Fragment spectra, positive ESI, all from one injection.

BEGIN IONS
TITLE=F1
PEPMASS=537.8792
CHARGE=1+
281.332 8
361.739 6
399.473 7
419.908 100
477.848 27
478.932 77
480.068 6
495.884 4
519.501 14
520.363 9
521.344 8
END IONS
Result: Reads as inorganic or metal-containing ion. It comes off at 29.0 min.

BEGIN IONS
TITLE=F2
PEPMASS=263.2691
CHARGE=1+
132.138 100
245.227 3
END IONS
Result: Tentative composition C14H35N2O2+. It comes off at 29.0 min.
Fragment ions: 132.138: C7H18NO+ (loss of C7H17NO)

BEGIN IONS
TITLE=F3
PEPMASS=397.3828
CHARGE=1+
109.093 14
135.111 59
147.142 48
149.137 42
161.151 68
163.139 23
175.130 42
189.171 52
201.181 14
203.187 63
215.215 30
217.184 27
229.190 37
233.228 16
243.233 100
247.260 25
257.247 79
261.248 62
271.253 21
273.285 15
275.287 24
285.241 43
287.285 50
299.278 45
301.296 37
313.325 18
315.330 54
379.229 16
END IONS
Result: Tentative composition C29H49+. This scan alone may not settle the call. Some main peaks are unassigned, so the spectrum may be mixed. It comes off at 29.1 min.

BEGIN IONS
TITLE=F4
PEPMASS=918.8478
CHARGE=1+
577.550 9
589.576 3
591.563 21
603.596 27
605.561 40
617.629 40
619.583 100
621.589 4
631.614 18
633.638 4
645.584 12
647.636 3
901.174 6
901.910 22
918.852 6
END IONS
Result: Composition C58H112NO6+; not identified further. It comes off at 29.1 min.

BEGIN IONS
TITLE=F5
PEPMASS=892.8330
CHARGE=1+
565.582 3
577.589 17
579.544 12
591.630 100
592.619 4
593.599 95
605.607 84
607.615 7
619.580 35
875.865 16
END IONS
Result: Tentative composition C56H110NO6+. This scan alone may not settle the call. It comes off at 29.2 min.

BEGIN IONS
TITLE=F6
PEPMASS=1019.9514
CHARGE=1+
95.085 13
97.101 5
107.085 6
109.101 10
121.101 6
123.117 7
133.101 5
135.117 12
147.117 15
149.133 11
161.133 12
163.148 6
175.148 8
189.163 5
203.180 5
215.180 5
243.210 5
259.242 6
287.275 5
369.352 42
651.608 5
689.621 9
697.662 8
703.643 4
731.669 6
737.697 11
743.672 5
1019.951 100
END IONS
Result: Ion C72H123O2+, likely [M+H]+ of C72H122O2; structure open. This scan alone may not settle the call. It comes off at 29.3 min.
Fragment ions: 95.085: C7H11+; 97.101: C7H13+; 107.085: C8H11+; 109.101: C8H13+; 121.101: C9H13+; 123.117: C9H15+; 133.101: C10H13+; 135.117: C10H15+; 147.117: C11H15+; 149.133: C11H17+; 161.133: C12H17+; 163.148: C12H19+; 175.148: C13H19+; 189.163: C14H21+; 203.180: C15H23+; 215.180: C16H23+; 243.210: C18H27+; 259.242: C19H31+; 287.275: C21H35+; 369.352: C27H45+; 651.608: C45H79O2+; 689.621: C48H81O2+; 697.662: C51H85+; 731.669: C51H87O2+; 737.697: C54H89+; 743.672: C52H87O2+; 1019.951: precursor
Structure candidates for C72H122O2 [M+H]+, most likely first: CC(C)CCCC(C)C1CCC2C3CC=C4CC(CCCCCCCCC=CCCCCCCCC(=O)OC5CCC6(C)C(=CCC7C6CCC6(C)C(C(C)CCCC(C)C)CCC76)C5)CCC4(C)C3CCC12C 0.25; other 0.75

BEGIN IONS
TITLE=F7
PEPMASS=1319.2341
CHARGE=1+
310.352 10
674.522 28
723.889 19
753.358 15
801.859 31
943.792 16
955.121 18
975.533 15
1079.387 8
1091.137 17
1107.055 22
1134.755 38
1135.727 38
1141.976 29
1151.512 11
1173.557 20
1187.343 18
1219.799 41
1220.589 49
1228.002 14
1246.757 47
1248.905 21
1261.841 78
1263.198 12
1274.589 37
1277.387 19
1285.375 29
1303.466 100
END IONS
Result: Composition C90H160NO4+; not identified further. Another ion of the same compound would help confirm this. Some main peaks are unassigned, so the spectrum may be mixed. It comes off at 29.3 min.

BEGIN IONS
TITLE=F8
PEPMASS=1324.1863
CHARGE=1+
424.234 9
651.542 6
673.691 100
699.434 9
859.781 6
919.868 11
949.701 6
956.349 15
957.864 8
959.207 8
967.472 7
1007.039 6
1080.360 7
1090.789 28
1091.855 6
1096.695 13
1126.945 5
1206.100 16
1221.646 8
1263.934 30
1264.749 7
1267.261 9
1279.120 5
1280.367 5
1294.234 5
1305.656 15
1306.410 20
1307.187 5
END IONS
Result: Composition C90H156NaO4+; not identified further. Another ion of the same compound would help confirm this. It comes off at 29.3 min.

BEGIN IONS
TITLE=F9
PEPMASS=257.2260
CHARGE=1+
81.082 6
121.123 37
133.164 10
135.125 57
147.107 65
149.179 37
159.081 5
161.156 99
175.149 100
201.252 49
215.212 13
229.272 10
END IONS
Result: Composition C19H29+; not identified further. This scan alone may not settle the call. Some main peaks are unassigned, so the spectrum may be mixed. It comes off at 29.3 min.

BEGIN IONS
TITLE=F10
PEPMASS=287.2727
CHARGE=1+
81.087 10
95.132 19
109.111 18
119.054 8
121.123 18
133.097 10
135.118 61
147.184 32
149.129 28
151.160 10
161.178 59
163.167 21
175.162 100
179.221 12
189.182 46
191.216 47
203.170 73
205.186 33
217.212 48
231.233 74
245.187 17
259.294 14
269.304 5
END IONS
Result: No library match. No confident formula. It comes off at 29.4 min.

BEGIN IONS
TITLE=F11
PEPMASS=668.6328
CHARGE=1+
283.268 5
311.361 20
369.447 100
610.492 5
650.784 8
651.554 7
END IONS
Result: Tentative composition C45H82NO2+. This scan alone may not settle the call. It comes off at 29.4 min.

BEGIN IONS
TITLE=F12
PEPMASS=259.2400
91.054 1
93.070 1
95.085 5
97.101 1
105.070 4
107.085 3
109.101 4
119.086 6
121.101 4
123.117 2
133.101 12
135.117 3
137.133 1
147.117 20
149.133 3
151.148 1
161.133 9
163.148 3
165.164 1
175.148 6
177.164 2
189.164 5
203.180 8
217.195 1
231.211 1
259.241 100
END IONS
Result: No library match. No confident formula. Fragments with one fitting formula: 123.117 C9H15+, 109.101 C8H13+, 107.085 C8H11+, 105.070 C8H9+, 95.085 C7H11+, 93.070 C7H9+. It comes off at 29.4 min.

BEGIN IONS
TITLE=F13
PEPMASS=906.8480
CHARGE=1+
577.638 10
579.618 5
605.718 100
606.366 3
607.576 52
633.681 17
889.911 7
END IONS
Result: Tentative composition C57H112NO6+. It comes off at 29.4 min.

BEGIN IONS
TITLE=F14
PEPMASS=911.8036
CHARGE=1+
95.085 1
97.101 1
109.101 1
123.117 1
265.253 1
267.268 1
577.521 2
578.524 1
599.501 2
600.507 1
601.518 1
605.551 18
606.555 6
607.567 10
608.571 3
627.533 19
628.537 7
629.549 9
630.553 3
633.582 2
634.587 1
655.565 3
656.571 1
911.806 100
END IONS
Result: Ion C57H108NaO6+, likely [M+Na]+ of C57H108O6; structure open. It comes off at 29.5 min.
Fragment ions: 95.085: C7H11+; 97.101: C7H13+; 109.101: C8H13+; 265.253: C18H33O+; 267.268: C18H35O+; 577.521: C37H69O4+; 599.501: C37H68NaO4+; 627.533: C39H72NaO4+; 655.565: C41H76NaO4+; 911.806: precursor

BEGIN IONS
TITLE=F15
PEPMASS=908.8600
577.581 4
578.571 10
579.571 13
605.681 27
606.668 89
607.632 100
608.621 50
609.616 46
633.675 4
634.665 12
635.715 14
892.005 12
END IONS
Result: Composition C57H114NO6+; not identified further. This scan alone may not settle the call. It comes off at 29.5 min.

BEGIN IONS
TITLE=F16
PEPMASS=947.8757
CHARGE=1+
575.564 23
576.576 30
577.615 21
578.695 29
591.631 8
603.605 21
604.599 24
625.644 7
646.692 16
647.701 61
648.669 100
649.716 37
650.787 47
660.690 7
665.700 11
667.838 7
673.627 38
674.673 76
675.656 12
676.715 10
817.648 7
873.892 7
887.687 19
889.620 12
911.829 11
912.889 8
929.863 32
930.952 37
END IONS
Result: Tentative composition C59H115N2O6+. This scan alone may not settle the call. It comes off at 29.5 min.

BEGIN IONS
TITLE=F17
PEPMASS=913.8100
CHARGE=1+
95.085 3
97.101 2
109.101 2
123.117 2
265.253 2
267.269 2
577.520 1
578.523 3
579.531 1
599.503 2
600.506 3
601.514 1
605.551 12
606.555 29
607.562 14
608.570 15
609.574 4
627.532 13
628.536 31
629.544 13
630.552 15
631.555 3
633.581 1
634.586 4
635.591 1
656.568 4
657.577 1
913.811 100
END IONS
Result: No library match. No confident formula. Fragments with one fitting formula: 109.101 C8H13+, 97.101 C7H13+, 95.085 C7H11+. It comes off at 29.5 min.

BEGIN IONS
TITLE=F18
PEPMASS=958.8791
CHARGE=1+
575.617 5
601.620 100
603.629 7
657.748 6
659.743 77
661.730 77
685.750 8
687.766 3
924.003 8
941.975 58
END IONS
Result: Tentative composition C61H116NO6+. It comes off at 29.6 min.

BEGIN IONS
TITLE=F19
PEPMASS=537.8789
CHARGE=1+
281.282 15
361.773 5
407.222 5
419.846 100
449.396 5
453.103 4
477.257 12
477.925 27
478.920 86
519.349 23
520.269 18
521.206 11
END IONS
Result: Reads as inorganic or metal-containing ion. This scan alone may not settle the call. It comes off at 29.8 min.

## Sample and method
MS platform: LTQ Velos ETD
Run type: pooled QC
Method: LC-MS/MS lipidomics, positive mode
Dataset: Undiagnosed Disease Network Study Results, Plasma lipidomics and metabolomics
